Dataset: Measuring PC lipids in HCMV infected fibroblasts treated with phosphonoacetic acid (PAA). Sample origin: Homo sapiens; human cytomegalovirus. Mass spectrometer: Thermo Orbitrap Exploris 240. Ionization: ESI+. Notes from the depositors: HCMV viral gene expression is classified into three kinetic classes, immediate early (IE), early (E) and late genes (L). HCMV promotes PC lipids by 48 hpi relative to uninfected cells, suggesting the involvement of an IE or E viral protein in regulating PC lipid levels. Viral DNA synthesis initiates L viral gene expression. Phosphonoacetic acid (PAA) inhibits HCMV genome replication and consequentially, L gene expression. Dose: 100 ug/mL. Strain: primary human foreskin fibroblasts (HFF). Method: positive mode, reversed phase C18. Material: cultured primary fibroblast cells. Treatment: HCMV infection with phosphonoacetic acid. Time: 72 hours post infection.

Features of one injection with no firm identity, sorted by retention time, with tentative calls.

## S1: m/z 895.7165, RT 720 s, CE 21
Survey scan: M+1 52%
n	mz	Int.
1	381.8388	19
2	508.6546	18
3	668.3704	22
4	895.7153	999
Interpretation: Composition C55H100KO6+; not identified further. This ion alone may not settle the call.

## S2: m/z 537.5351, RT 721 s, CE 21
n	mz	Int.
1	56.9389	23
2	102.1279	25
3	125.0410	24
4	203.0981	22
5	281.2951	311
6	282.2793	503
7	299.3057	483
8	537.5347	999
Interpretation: [M+H]+ of C34H68N2O2; probably N-[2-(hexadecanoylamino)ethyl]hexadecanamide, CCCCCCCCCCCCCCCC(=O)NCCNC(=O)CCCCCCCCCCCCCCC or a near isomer. Likely class: Fatty Acyls.
Annotated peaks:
  m/z 102.1279 C6H16N+
  m/z 281.2951 C18H37N2+
  m/z 282.2793 C18H36NO+
  m/z 299.3057 C18H39N2O+
  m/z 537.5347 precursor
Possible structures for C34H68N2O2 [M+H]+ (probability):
  N-[2-(hexadecanoylamino)ethyl]hexadecanamide, CCCCCCCCCCCCCCCC(=O)NCCNC(=O)CCCCCCCCCCCCCCC 72%
  2-hexyl-N-[2-(2-hexyldecanoylamino)ethyl]decanamide, CCCCCCCCC(CCCCCC)C(=O)NCCNC(=O)C(CCCCCC)CCCCCCCC 4%
  something else 24%

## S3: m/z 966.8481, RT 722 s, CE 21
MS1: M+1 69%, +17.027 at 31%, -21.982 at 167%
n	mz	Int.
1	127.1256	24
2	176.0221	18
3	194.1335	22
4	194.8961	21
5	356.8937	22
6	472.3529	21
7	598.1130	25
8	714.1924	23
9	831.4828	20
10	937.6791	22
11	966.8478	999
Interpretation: Best ion formula, uncertain: C62H112NO6+. A better scan would help confirm this.

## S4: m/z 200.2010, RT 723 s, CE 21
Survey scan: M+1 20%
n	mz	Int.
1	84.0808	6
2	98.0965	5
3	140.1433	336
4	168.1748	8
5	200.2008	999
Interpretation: Likely formula C12H25NO ([M+H]+, ion C12H26NO+).
Annotated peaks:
  m/z 140.1433 C9H18N+ (C3H8O lost)
  m/z 200.2008 precursor

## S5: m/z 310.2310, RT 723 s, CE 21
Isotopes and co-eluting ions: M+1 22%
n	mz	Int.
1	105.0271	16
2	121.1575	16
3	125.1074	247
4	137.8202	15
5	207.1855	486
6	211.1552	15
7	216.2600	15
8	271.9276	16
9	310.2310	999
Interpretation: [M+H]+ of C17H31N3S; best candidate, uncertain: N,N'-dicyclohexylthiomorpholine-4-carboximidamide, C1CCC(N=C(NC2CCCCC2)N2CCSCC2)CC1. A better scan would help confirm this.
Annotated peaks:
  m/z 125.1074 C7H13N2+
  m/z 207.1855 C13H23N2+
  m/z 310.2310 precursor
Possible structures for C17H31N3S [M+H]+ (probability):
  N,N'-dicyclohexylthiomorpholine-4-carboximidamide, C1CCC(N=C(NC2CCCCC2)N2CCSCC2)CC1 52%
  something else 48%

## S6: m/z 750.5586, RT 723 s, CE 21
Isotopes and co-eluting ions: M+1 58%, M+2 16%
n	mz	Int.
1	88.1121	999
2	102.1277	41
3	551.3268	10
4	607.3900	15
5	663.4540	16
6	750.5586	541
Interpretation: Formula candidates: C47H77NO4P+ (score 0.24, explains 100%).

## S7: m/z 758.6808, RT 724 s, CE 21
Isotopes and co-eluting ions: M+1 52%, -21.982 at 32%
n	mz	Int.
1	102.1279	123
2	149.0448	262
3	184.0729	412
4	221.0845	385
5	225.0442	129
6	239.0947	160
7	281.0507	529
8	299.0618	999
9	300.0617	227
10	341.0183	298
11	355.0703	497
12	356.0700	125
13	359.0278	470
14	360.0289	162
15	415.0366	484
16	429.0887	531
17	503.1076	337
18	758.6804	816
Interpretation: No annotation.

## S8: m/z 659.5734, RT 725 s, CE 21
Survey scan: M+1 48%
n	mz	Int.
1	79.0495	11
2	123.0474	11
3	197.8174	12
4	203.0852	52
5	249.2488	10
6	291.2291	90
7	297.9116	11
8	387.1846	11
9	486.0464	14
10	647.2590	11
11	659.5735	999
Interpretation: Best ion formula, uncertain: C44H76NaO2+. This ion alone may not settle the call.

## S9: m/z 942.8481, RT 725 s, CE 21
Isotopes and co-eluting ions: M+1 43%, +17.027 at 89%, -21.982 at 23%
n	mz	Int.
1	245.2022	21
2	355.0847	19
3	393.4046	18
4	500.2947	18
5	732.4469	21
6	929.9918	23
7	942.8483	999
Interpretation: Best ion formula, uncertain: C58H113NNaO6+. This ion alone may not settle the call.

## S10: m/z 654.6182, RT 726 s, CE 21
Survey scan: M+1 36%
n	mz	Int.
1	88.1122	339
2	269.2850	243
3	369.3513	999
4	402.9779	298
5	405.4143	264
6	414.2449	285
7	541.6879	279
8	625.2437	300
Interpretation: Best ion formula, uncertain: C44H80NO2+.

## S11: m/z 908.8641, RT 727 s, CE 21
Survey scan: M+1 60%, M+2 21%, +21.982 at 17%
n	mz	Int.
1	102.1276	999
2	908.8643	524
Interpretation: Composition C57H114NO6+; not identified further. A better scan would help confirm this.

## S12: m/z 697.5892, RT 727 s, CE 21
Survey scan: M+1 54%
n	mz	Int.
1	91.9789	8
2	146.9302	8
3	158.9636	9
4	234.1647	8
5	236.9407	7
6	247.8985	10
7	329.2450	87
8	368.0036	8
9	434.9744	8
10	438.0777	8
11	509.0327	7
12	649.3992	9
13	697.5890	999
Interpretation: Likely the lipid CE 20:3 (C47H78O2, [M+Na]+). This ion alone may not settle the call.
Annotated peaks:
  m/z 329.2450 C20H34NaO2+
  m/z 697.5890 precursor

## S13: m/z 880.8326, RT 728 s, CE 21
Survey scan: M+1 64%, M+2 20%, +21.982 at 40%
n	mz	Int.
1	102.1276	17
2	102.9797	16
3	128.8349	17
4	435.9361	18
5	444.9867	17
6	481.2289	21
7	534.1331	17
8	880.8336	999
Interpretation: Best ion formula, uncertain: C55H110NO6+. A better scan would help confirm this.

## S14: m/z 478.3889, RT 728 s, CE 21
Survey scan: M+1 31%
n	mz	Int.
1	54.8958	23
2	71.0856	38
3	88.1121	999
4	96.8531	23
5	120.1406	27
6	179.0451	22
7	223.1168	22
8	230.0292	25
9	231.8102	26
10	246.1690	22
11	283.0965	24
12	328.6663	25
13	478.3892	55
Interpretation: Best ion formula, uncertain: C29H52NO4+. Likely class: Steroids and steroid derivatives.
Annotated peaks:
  m/z 88.1121 C5H14N+
  m/z 478.3892 precursor

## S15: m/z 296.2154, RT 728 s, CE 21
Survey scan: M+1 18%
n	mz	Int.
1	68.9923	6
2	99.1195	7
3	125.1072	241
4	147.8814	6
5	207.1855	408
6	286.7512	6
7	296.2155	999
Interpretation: Best ion formula, uncertain: C16H30N3S+.
Annotated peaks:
  m/z 125.1072 C7H13N2+
  m/z 207.1855 C13H23N2+ (C3H7NS lost)
  m/z 296.2155 precursor
